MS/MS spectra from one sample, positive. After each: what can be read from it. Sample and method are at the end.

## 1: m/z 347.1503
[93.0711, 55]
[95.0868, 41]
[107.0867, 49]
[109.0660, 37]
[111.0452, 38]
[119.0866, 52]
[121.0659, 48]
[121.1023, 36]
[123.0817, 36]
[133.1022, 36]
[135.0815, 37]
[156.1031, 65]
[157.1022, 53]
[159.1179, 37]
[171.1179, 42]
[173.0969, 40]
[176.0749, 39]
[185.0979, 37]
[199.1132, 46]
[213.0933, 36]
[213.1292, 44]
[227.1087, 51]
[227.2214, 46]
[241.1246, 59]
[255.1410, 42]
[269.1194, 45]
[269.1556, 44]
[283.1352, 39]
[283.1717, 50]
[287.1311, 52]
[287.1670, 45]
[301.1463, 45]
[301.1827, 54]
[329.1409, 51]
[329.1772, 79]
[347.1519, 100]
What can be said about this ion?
Ion C19H23O6+, likely [M+H]+ of C19H22O6; structure open. RT 455 s.
Annotated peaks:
- 347.1519 = precursor
- 329.1409 = C19H21O5+ loss of H2O
- 301.1463 = C18H21O4+ loss of CH2O2
- 287.1311 = C17H19O4+ loss of C2H4O2
- 283.1352 = C18H19O3+ loss of CH2O2 + H2O
- 269.1556 = C18H21O2+ loss of CH2O4
- 269.1194 = C17H17O3+ loss of C2H6O3
- 255.1410 = C17H19O2+ loss of C2H4O4
- 241.1246 = C16H17O2+
- 227.1087 = C15H15O2+
- 213.1292 = C15H17O+
- 213.0933 = C14H13O2+
- 199.1132 = C14H15O+
- 185.0979 = C13H13O+
- 173.0969 = C12H13O+
- 171.1179 = C13H15+
- 159.1179 = C12H15+
- 157.1022 = C12H13+
- 121.0659 = C8H9O+
- 119.0866 = C9H11+
- 111.0452 = C6H7O2+
- 109.0660 = C7H9O+
- 107.0867 = C8H11+
- 95.0868 = C7H11+
- 93.0711 = C7H9+

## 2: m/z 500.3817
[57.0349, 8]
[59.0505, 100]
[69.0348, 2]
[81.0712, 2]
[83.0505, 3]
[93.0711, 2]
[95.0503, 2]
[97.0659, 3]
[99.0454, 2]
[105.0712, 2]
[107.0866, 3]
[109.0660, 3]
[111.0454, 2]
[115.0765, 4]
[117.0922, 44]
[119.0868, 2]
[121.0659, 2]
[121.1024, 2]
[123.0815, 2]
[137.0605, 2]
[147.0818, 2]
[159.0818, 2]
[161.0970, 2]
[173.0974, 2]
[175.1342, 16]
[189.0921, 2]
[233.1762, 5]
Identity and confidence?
Tentatively PPG (8), CC(O)COC(C)COC(C)COC(C)COC(C)COC(C)COC(C)COC(C)CO (C24H50O9, [M+NH4]+). Likely class: Organooxygen compounds. RT 457 s.
Possible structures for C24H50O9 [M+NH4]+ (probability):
- PPG (8), CC(O)COC(C)COC(C)COC(C)COC(C)COC(C)COC(C)COC(C)CO 0.70
- CC(O)COC(C)COC(C)COC(C)COCC(C)OCC(C)OCC(C)OCC(C)O 0.06
- none of these 0.24
Annotated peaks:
- 233.1762 = C12H25O4+
- 175.1342 = C9H19O3+
- 117.0922 = C6H13O2+
- 59.0505 = C3H7O+
- 57.0349 = C3H5O+

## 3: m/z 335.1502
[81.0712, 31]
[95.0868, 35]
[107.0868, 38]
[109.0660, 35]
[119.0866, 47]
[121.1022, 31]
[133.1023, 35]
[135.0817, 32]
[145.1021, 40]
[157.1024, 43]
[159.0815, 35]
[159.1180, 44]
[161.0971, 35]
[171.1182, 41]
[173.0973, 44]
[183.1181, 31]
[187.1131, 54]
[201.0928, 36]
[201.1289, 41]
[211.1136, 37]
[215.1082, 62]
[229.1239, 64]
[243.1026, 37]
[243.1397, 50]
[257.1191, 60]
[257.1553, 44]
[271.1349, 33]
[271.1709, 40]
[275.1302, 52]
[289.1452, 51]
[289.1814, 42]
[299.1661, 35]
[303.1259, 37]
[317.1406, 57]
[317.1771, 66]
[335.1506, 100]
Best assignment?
Composition C18H23O6+; not identified further. RT 472 s.
Annotated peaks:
- 335.1506 = precursor
- 317.1406 = C18H21O5+ loss of H2O
- 303.1259 = C17H19O5+ loss of CH4O
- 289.1452 = C17H21O4+ loss of CH2O2
- 275.1302 = C16H19O4+ loss of C2H4O2
- 271.1349 = C17H19O3+ loss of CH2O2 + H2O
- 257.1553 = C17H21O2+ loss of CH2O4
- 257.1191 = C16H17O3+ loss of C2H6O3
- 243.1397 = C16H19O2+ loss of C2H4O4
- 243.1026 = C15H15O3+ loss of C3H8O3
- 229.1239 = C15H17O2+
- 215.1082 = C14H15O2+
- 211.1136 = C15H15O+
- 201.1289 = C14H17O+
- 201.0928 = C13H13O2+
- 187.1131 = C13H15O+
- 183.1181 = C14H15+
- 173.0973 = C12H13O+
- 171.1182 = C13H15+
- 161.0971 = C11H13O+
- 159.1180 = C12H15+
- 159.0815 = C11H11O+
- 157.1024 = C12H13+
- 119.0866 = C9H11+
- 109.0660 = C7H9O+
- 107.0868 = C8H11+
- 95.0868 = C7H11+
- 81.0712 = C6H9+

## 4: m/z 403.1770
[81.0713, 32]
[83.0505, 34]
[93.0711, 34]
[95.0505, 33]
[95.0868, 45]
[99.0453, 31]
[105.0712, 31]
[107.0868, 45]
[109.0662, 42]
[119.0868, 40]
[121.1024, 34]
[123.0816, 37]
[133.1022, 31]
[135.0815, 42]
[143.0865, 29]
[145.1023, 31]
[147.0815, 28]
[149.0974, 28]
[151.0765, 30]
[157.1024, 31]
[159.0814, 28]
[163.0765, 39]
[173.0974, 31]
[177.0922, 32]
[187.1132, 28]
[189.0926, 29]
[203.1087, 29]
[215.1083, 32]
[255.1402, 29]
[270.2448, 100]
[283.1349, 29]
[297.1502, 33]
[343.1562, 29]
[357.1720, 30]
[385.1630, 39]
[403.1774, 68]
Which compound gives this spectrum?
Ion C22H27O7+, likely [M+H]+ of C22H26O7; structure open. RT 450 s.
Possible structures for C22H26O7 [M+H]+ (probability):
- C=C(C)C1CCC2=CC(OC2=O)C(C(=C)C)C(=O)C(OC(C)=O)=C(C)C(=O)C1O 0.06
- CC(=O)OC1C2(C(C)C)OC2C2OC23C2(C)CCC4=C(COC4=O)C2C2CC13O2 0.06
- C=C(C)C1CCC2=CC(OC2=O)C(C(=C)C)C(=O)C2OC2(C)C(=O)C1OC(C)=O 0.04
- none of these 0.84
Annotated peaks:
- 403.1774 = precursor
- 357.1720 = C21H25O5+ loss of CH2O2
- 343.1562 = C20H23O5+ loss of C2H4O2
- 297.1502 = C19H21O3+
- 283.1349 = C18H19O3+
- 255.1402 = C17H19O2+
- 215.1083 = C14H15O2+
- 203.1087 = C13H15O2+
- 189.0926 = C12H13O2+
- 187.1132 = C13H15O+
- 177.0922 = C11H13O2+
- 173.0974 = C12H13O+
- 163.0765 = C10H11O2+
- 159.0814 = C11H11O+
- 157.1024 = C12H13+
- 151.0765 = C9H11O2+
- 149.0974 = C10H13O+
- 147.0815 = C10H11O+
- 143.0865 = C11H11+
- 119.0868 = C9H11+
- 109.0662 = C7H9O+
- 107.0868 = C8H11+
- 105.0712 = C8H9+
- 99.0453 = C5H7O2+
- 95.0868 = C7H11+
- 95.0505 = C6H7O+
- 93.0711 = C7H9+
- 83.0505 = C5H7O+
- 81.0713 = C6H9+

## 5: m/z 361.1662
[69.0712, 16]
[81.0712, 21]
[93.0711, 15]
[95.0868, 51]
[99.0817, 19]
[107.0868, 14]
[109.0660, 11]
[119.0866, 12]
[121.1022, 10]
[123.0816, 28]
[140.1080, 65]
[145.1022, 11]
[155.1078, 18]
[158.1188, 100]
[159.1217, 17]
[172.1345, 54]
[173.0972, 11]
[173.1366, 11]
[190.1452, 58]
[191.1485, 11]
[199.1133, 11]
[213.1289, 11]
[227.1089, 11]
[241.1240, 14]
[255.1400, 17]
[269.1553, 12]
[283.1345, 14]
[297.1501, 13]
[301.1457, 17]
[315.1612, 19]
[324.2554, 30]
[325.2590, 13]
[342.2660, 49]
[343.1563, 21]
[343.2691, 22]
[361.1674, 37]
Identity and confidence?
Ion C20H25O6+, likely [M+H]+ of C20H24O6; structure open. RT 458 s.
Annotated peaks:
- 361.1674 = precursor
- 343.1563 = C20H23O5+ loss of H2O
- 315.1612 = C19H23O4+ loss of CH2O2
- 301.1457 = C18H21O4+ loss of C2H4O2
- 297.1501 = C19H21O3+ loss of CH2O2 + H2O
- 283.1345 = C18H19O3+ loss of C2H6O3
- 269.1553 = C18H21O2+ loss of C2H4O4
- 255.1400 = C17H19O2+
- 241.1240 = C16H17O2+
- 227.1089 = C15H15O2+
- 213.1289 = C15H17O+
- 199.1133 = C14H15O+
- 173.0972 = C12H13O+
- 155.1078 = C9H15O2+
- 119.0866 = C9H11+
- 109.0660 = C7H9O+
- 107.0868 = C8H11+
- 99.0817 = C6H11O+
- 95.0868 = C7H11+
- 93.0711 = C7H9+
- 81.0712 = C6H9+
- 69.0712 = C5H9+

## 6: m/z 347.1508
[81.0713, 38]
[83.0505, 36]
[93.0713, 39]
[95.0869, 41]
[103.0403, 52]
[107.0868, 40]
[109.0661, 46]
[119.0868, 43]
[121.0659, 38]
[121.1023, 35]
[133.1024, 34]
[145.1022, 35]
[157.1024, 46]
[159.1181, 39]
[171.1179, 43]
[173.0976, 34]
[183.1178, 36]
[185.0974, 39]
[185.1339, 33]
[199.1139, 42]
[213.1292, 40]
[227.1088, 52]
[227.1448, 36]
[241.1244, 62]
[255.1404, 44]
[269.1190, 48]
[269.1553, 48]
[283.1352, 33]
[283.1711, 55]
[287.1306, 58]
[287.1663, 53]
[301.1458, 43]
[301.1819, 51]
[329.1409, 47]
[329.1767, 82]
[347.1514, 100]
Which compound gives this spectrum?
Composition C19H23O6+; not identified further. RT 478 s.
Annotated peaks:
- 347.1514 = precursor
- 329.1409 = C19H21O5+ loss of H2O
- 301.1458 = C18H21O4+ loss of CH2O2
- 287.1306 = C17H19O4+ loss of C2H4O2
- 283.1352 = C18H19O3+ loss of CH2O2 + H2O
- 269.1553 = C18H21O2+ loss of CH2O4
- 269.1190 = C17H17O3+ loss of C2H6O3
- 255.1404 = C17H19O2+ loss of C2H4O4
- 241.1244 = C16H17O2+
- 227.1448 = C16H19O+
- 227.1088 = C15H15O2+
- 213.1292 = C15H17O+
- 199.1139 = C14H15O+
- 185.1339 = C14H17+
- 185.0974 = C13H13O+
- 183.1178 = C14H15+
- 173.0976 = C12H13O+
- 171.1179 = C13H15+
- 159.1181 = C12H15+
- 157.1024 = C12H13+
- 121.0659 = C8H9O+
- 119.0868 = C9H11+
- 109.0661 = C7H9O+
- 107.0868 = C8H11+
- 103.0403 = C4H7O3+
- 95.0869 = C7H11+
- 93.0713 = C7H9+
- 83.0505 = C5H7O+
- 81.0713 = C6H9+

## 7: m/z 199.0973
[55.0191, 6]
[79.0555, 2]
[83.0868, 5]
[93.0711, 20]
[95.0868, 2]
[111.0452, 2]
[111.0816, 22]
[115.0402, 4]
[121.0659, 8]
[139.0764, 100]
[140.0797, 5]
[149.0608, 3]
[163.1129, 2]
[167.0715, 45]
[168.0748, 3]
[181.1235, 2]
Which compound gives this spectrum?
Ion C10H15O4+, likely [M+H]+ of C10H14O4; structure open. RT 490 s.
Annotated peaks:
- 167.0715 = C9H11O3+ loss of CH4O
- 139.0764 = C8H11O2+ loss of C2H4O2
- 121.0659 = C8H9O+ loss of C2H6O3
- 111.0816 = C7H11O+ loss of C3H4O3
- 93.0711 = C7H9+
- 83.0868 = C6H11+
- 55.0191 = C3H3O+

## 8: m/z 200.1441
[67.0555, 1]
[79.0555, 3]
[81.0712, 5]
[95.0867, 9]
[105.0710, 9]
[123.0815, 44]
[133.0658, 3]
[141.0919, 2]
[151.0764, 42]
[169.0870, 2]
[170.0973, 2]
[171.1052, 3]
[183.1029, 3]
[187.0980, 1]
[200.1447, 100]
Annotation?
Composition C14H18N+; not identified further. RT 454 s.

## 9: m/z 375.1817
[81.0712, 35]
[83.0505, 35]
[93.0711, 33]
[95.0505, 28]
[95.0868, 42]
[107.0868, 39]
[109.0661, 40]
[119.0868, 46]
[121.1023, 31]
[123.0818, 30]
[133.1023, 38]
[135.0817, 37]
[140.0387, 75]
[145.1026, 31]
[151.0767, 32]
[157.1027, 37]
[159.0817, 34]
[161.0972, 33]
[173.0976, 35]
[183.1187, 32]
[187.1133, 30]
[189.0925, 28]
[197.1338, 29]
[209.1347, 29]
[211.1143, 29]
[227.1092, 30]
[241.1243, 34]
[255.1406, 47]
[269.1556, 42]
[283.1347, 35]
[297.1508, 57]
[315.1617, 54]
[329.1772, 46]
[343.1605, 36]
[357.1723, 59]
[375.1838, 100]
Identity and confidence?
Ion C21H27O6+, likely [M+H]+ of C21H26O6; structure open. RT 492 s.
Annotated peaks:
- 375.1838 = precursor
- 357.1723 = C21H25O5+ loss of H2O
- 329.1772 = C20H25O4+ loss of CH2O2
- 315.1617 = C19H23O4+ loss of C2H4O2
- 297.1508 = C19H21O3+ loss of C2H6O3
- 283.1347 = C18H19O3+ loss of C3H8O3
- 269.1556 = C18H21O2+
- 255.1406 = C17H19O2+
- 241.1243 = C16H17O2+
- 227.1092 = C15H15O2+
- 211.1143 = C15H15O+
- 209.1347 = C16H17+
- 197.1338 = C15H17+
- 189.0925 = C12H13O2+
- 187.1133 = C13H15O+
- 183.1187 = C14H15+
- 173.0976 = C12H13O+
- 161.0972 = C11H13O+
- 159.0817 = C11H11O+
- 157.1027 = C12H13+
- 151.0767 = C9H11O2+
- 119.0868 = C9H11+
- 109.0661 = C7H9O+
- 107.0868 = C8H11+
- 95.0868 = C7H11+
- 95.0505 = C6H7O+
- 93.0711 = C7H9+
- 83.0505 = C5H7O+
- 81.0712 = C6H9+

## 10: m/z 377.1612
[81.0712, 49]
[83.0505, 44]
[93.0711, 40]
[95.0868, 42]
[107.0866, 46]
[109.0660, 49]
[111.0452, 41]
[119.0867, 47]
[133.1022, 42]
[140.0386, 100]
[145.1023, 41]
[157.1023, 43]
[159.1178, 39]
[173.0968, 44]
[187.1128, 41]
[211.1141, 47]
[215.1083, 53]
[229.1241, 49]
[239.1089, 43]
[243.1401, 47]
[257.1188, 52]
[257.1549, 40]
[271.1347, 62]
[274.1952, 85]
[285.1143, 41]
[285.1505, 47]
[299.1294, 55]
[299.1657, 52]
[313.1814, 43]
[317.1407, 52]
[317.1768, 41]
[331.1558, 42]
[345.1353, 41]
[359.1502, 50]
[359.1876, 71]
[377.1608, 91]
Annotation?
Composition C20H25O7+; not identified further. RT 485 s.
Annotated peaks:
- 377.1608 = precursor
- 359.1502 = C20H23O6+ loss of H2O
- 345.1353 = C19H21O6+ loss of CH4O
- 331.1558 = C19H23O5+ loss of CH2O2
- 317.1407 = C18H21O5+ loss of C2H4O2
- 299.1657 = C19H23O3+ loss of CH2O4
- 299.1294 = C18H19O4+ loss of C2H6O3
- 285.1505 = C18H21O3+ loss of C2H4O4
- 285.1143 = C17H17O4+ loss of C3H8O3
- 271.1347 = C17H19O3+
- 257.1549 = C17H21O2+
- 257.1188 = C16H17O3+
- 243.1401 = C16H19O2+
- 239.1089 = C16H15O2+
- 229.1241 = C15H17O2+
- 215.1083 = C14H15O2+
- 211.1141 = C15H15O+
- 187.1128 = C13H15O+
- 173.0968 = C12H13O+
- 159.1178 = C12H15+
- 157.1023 = C12H13+
- 119.0867 = C9H11+
- 111.0452 = C6H7O2+
- 109.0660 = C7H9O+
- 107.0866 = C8H11+
- 95.0868 = C7H11+
- 93.0711 = C7H9+
- 83.0505 = C5H7O+
- 81.0712 = C6H9+

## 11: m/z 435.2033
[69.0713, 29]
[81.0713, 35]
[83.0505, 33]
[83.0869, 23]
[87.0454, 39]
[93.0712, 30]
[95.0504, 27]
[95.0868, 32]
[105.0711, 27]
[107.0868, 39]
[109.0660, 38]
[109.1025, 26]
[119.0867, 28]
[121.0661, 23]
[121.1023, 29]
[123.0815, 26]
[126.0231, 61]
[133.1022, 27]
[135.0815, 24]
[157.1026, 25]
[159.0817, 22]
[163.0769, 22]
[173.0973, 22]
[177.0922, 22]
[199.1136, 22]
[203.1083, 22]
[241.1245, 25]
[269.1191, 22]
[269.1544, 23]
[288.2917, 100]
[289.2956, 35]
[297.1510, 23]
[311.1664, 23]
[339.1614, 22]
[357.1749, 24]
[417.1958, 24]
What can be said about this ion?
Ion C23H31O8+, likely [M+H]+ of C23H30O8; structure open. RT 462 s.
Annotated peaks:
- 417.1958 = C23H29O7+ loss of H2O
- 339.1614 = C21H23O4+ loss of C2H8O4
- 311.1664 = C20H23O3+
- 297.1510 = C19H21O3+
- 269.1544 = C18H21O2+
- 269.1191 = C17H17O3+
- 241.1245 = C16H17O2+
- 203.1083 = C13H15O2+
- 199.1136 = C14H15O+
- 177.0922 = C11H13O2+
- 173.0973 = C12H13O+
- 163.0769 = C10H11O2+
- 159.0817 = C11H11O+
- 157.1026 = C12H13+
- 121.0661 = C8H9O+
- 119.0867 = C9H11+
- 109.1025 = C8H13+
- 109.0660 = C7H9O+
- 107.0868 = C8H11+
- 105.0711 = C8H9+
- 95.0868 = C7H11+
- 95.0504 = C6H7O+
- 93.0712 = C7H9+
- 87.0454 = C4H7O2+
- 83.0869 = C6H11+
- 83.0505 = C5H7O+
- 81.0713 = C6H9+
- 69.0713 = C5H9+

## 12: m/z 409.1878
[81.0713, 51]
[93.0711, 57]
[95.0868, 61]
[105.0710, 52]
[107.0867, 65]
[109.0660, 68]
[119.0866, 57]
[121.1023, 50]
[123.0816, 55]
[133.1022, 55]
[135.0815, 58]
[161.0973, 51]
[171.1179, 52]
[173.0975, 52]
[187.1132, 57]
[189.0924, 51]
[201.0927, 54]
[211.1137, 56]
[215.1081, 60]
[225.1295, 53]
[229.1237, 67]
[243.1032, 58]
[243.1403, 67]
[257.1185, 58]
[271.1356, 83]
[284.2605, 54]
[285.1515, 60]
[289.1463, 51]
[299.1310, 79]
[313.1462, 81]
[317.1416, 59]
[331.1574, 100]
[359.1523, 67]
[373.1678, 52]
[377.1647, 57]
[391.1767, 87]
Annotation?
Reads as calcium adduct ion (CaC17H36NO5Cl+). RT 480 s.

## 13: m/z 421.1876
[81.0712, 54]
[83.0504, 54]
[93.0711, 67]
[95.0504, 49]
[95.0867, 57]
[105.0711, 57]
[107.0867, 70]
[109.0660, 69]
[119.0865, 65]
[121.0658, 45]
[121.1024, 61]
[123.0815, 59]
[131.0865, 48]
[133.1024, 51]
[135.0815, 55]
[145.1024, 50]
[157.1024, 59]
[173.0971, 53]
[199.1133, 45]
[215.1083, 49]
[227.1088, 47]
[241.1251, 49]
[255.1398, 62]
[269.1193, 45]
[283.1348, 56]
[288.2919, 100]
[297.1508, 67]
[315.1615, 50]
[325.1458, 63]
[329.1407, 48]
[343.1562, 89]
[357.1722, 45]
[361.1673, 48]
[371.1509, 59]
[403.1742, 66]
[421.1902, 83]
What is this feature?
Ion C22H29O8+, likely [M+H]+ of C22H28O8; structure open. RT 477 s.
Annotated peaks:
- 421.1902 = precursor
- 371.1509 = C21H23O6+ loss of CH6O2
- 361.1673 = C20H25O6+ loss of C2H4O2
- 357.1722 = C21H25O5+ loss of CH2O2 + H2O
- 343.1562 = C20H23O5+ loss of C2H6O3
- 329.1407 = C19H21O5+ loss of C3H8O3
- 325.1458 = C20H21O4+ loss of C2H8O4
- 315.1615 = C19H23O4+
- 297.1508 = C19H21O3+
- 283.1348 = C18H19O3+
- 269.1193 = C17H17O3+
- 255.1398 = C17H19O2+
- 241.1251 = C16H17O2+
- 227.1088 = C15H15O2+
- 215.1083 = C14H15O2+
- 199.1133 = C14H15O+
- 173.0971 = C12H13O+
- 157.1024 = C12H13+
- 131.0865 = C10H11+
- 121.0658 = C8H9O+
- 119.0865 = C9H11+
- 109.0660 = C7H9O+
- 107.0867 = C8H11+
- 105.0711 = C8H9+
- 95.0867 = C7H11+
- 95.0504 = C6H7O+
- 93.0711 = C7H9+
- 83.0504 = C5H7O+
- 81.0712 = C6H9+

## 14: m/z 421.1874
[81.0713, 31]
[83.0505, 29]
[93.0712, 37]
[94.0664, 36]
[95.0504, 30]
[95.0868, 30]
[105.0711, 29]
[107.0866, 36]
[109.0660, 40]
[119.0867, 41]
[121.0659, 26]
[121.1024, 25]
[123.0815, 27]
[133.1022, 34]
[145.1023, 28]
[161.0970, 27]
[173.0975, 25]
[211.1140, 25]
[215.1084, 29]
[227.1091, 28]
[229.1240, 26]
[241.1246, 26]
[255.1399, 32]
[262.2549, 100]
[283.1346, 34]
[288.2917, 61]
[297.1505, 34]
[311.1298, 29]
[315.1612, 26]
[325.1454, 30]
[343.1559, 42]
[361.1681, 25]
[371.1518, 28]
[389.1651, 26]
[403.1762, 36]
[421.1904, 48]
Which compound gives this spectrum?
Ion C22H29O8+, likely [M+H]+ of C22H28O8; structure open. RT 455 s.
Annotated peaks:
- 421.1904 = precursor
- 371.1518 = C21H23O6+ loss of CH6O2
- 361.1681 = C20H25O6+ loss of C2H4O2
- 343.1559 = C20H23O5+ loss of C2H6O3
- 325.1454 = C20H21O4+ loss of C2H8O4
- 315.1612 = C19H23O4+
- 311.1298 = C19H19O4+
- 297.1505 = C19H21O3+
- 283.1346 = C18H19O3+
- 255.1399 = C17H19O2+
- 241.1246 = C16H17O2+
- 229.1240 = C15H17O2+
- 227.1091 = C15H15O2+
- 215.1084 = C14H15O2+
- 211.1140 = C15H15O+
- 173.0975 = C12H13O+
- 161.0970 = C11H13O+
- 121.0659 = C8H9O+
- 119.0867 = C9H11+
- 109.0660 = C7H9O+
- 107.0866 = C8H11+
- 105.0711 = C8H9+
- 95.0868 = C7H11+
- 95.0504 = C6H7O+
- 93.0712 = C7H9+
- 83.0505 = C5H7O+
- 81.0713 = C6H9+

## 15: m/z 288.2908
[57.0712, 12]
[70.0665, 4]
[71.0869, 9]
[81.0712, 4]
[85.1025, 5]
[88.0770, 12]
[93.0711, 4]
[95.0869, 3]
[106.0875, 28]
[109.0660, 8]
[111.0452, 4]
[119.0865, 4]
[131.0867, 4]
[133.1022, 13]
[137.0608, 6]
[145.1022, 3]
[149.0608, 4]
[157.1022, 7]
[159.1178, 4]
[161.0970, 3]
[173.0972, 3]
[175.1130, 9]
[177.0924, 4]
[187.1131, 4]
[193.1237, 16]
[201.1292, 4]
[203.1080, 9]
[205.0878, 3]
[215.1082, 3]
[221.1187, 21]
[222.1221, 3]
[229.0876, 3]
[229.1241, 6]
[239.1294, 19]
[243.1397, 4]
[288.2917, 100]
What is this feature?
Composition C17H38NO2+; not identified further. RT 486 s.

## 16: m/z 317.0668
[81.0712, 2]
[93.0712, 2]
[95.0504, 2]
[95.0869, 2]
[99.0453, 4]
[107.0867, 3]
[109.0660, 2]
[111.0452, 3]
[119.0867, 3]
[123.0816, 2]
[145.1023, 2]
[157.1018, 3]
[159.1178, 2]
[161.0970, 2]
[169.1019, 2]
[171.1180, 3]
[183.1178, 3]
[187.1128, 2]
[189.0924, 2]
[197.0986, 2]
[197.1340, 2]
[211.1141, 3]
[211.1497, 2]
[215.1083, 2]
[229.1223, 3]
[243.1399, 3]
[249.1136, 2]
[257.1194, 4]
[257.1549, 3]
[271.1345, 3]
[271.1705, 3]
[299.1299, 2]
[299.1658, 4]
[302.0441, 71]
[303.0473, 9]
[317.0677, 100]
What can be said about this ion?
Composition C16H13O7+; not identified further. Likely class: Flavonoids. A better scan would help confirm this. RT 452 s.
Annotated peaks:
- 317.0677 = precursor
- 302.0441 = C15H10O7+•
- 111.0452 = C6H7O2+
- 99.0453 = C5H7O2+

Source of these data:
Listed for the study as a whole: Synechococcus, environmental samples
Mass spectrometer: Q Exactive
Material: marine DOM
Method: Pos mode, MS2
Dataset: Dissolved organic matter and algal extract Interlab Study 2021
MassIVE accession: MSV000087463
